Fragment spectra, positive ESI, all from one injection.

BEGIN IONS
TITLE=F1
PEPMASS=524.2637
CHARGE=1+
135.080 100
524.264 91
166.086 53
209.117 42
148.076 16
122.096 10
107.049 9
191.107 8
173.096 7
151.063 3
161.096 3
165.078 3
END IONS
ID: Candidate ion formulas, none certain: C30H38NO7+, score 0.87. Top candidate: [M+H]+ of C30H37NO7. Under C30H38NO7+: fragment formulas: 209.117 C12H17O3+, 191.107 C12H15O2+, 173.096 C12H13O+, 166.086 C9H12NO2+, 148.076 C9H10NO+, 135.080 C9H11O+, 122.096 C8H12N+, 107.049 C7H7O+. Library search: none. Eluted at 2.9 min.

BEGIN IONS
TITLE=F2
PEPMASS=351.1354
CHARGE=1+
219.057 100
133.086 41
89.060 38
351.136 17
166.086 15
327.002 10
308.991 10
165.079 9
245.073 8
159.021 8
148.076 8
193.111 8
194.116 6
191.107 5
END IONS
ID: Fragments with one fitting formula: 133.086 C6H13O3+, 89.060 C4H9O2+. No formula scored well. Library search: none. Eluted at 3.0 min.

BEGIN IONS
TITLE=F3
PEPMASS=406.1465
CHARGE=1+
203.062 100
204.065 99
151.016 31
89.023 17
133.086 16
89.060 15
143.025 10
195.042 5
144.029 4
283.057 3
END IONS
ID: Fragments with one fitting formula: 133.086 C6H13O3+, 89.060 C4H9O2+, 89.023 C3H5O3+. Candidate ion formulas, none certain: C13H29NO11P+, score 0.10. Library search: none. Eluted at 2.9 min.

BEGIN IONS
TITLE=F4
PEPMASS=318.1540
195.065 100
113.060 80 C6H9O2+
218.081 39 C12H12NO3+
89.060 28 C4H9O2+
101.006 28
133.086 25 C6H13O3+
83.086 24 C6H11+
204.066 23 C11H10NO3+
220.060 19 C11H10NO4+ (loss of C3H14O3)
115.075 19 C6H11O2+
228.131 16
203.062 15
300.123 14
196.105 13
END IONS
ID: Composition C14H24NO7+; not identified further. A better scan would help confirm this. Eluted at 3.0 min.

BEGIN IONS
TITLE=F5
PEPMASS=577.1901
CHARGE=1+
271.088 100 C12H17NO4S+•
289.098 62
219.057 27
131.085 8 C10H11+
201.046 6
243.093 2
129.070 2
207.117 2
END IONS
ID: Best ion formula, uncertain: C33H29N4O4S+. Eluted at 2.9 min.

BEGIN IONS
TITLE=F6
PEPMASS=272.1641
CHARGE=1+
272.164 100 precursor
254.154 16 C17H20NO+ (loss of H2O)
91.054 16 C7H7+ benzyl/tropylium
196.112 14 C14H14N+ (loss of C3H8O2)
150.091 13 C9H12NO+
227.130 10 C15H17NO+•
132.081 8 C9H10N+
210.128 6 C15H16N+ (loss of C2H6O2)
163.099 5 C10H13NO+•
228.138 3 C15H18NO+ (loss of C2H4O)
220.060 3
162.091 2 C10H12NO+
181.110 2 C10H15NO2+•
164.107 1 C10H14NO+
END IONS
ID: Likely 2-[4-benzyl-N-(2-hydroxyethyl)anilino]ethanol, OCCN(CCO)c1ccc(Cc2ccccc2)cc1 (C17H21NO2, [M+H]+). Class: Benzene and substituted derivatives. Eluted at 3.0 min.
Chance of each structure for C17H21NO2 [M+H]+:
  0.78 2-[4-benzyl-N-(2-hydroxyethyl)anilino]ethanol, OCCN(CCO)c1ccc(Cc2ccccc2)cc1
  0.22 none of these

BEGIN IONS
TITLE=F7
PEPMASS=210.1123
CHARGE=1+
210.112 100 precursor
148.076 93 C9H10NO+ (loss of C2H6O2)
136.084 56
166.086 40 C9H12NO2+ (loss of C2H4O)
151.063 23 C8H9NO2+•
135.080 19 C9H11O+ (loss of C2H5NO2)
164.070 18 C9H10NO2+ (loss of C2H6O)
120.081 12 C8H10N+ (loss of C3H6O3)
195.089 10 C10H13NO3+•
192.102 9 C11H14NO2+ (loss of H2O)
119.073 6
108.052 5
148.112 4 C10H14N+ (loss of CH2O3)
106.065 4 C7H8N+
END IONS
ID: Ion C11H16NO3+, likely [M+H]+ of C11H15NO3; structure open. Class: Benzene and substituted derivatives. A better scan would help confirm this. Eluted at 2.9 min.

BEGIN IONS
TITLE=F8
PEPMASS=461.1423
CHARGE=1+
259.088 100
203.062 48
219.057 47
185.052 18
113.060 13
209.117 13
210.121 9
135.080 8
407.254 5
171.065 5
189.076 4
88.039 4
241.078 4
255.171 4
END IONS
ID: Fragments with one fitting formula: 135.080 C9H11O+, 113.060 C6H9O2+. No formula scored well. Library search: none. Eluted at 2.9 min.

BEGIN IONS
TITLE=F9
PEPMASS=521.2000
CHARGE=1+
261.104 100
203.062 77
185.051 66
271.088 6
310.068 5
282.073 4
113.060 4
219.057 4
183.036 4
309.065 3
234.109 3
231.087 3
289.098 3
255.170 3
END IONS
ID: Possibly a dimer of the ion at 261.104. Candidate ion formulas, none certain: C20H34N4O10P+, score 0.20. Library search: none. Eluted at 2.9 min.

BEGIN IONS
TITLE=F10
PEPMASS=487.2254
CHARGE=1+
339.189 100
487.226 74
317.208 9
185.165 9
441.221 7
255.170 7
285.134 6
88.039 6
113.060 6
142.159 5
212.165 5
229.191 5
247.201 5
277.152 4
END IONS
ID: Fragments with one fitting formula: 142.159 C9H20N+, 113.060 C6H9O2+, 88.039 C3H6NO2+. Candidate ion formulas, none certain: C20H36N2NaO10+, score 0.27. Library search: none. Eluted at 2.9 min.

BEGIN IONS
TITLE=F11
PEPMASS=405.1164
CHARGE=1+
203.062 100
219.057 14
155.070 11 C8H11O3+
156.074 10
204.065 8
127.075 8 C7H11O2+
123.044 8 C7H7O2+
113.060 6 C6H9O2+
157.075 6 C10H9N2+
174.972 6
128.079 5
205.068 5
88.039 5 C3H6NO2+
163.112 5 C11H15O+
END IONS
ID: Best ion formula, uncertain: C19H16F3N4O3+. Eluted at 2.9 min.

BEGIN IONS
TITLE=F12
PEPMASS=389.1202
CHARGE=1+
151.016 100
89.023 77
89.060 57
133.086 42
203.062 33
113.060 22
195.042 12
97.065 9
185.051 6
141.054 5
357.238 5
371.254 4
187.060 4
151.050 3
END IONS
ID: Candidate ion formulas, none certain: C13H26O11P+, score 0.86. Under C13H26O11P+: assigned ions: 195.042 C6H12O5P+, 151.016 C4H8O4P+, 141.054 C7H9O3+, 133.086 C6H13O3+, 113.060 C6H9O2+, 97.065 C6H9O+, 89.060 C4H9O2+, 89.023 C3H5O3+. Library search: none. Eluted at 2.9 min.

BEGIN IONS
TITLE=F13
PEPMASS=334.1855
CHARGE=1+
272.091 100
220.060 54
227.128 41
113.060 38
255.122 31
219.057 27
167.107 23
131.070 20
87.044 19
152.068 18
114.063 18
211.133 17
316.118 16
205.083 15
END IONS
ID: Composition C15H28NO7+; not identified further. A better scan would help confirm this. Eluted at 3.0 min.

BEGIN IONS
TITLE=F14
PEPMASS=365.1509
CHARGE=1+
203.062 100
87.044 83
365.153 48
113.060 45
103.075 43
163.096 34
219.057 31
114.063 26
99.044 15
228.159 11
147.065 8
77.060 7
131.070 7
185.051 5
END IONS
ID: Fragments with one fitting formula: 163.096 C7H15O4+, 147.065 C6H11O4+, 131.070 C6H11O3+, 113.060 C6H9O2+, 103.075 C5H11O2+, 99.044 C5H7O2+, 87.044 C4H7O2+, 77.060 C3H9O2+. Candidate ion formulas, none certain: C19H26O5P+, score 0.14. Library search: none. Eluted at 2.9 min.

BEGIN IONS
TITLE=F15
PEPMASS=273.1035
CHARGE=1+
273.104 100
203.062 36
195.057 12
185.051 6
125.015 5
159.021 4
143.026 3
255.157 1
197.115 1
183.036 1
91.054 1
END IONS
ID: Losses from the precursor: C6H6 to 195.057. Candidate ion formulas, none certain: C16H18O2P+, score 0.73; C17H18ClO+, score 0.25. Under C16H18O2P+: fragment formulas: 195.057 C10H12O2P+, 143.026 C6H8O2P+. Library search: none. Eluted at 3.0 min.

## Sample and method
Species: Homo sapiens
MS platform: Q Exactive
This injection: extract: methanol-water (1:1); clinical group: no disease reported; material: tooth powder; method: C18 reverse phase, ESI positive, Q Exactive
Project: phase2 1000 teeth
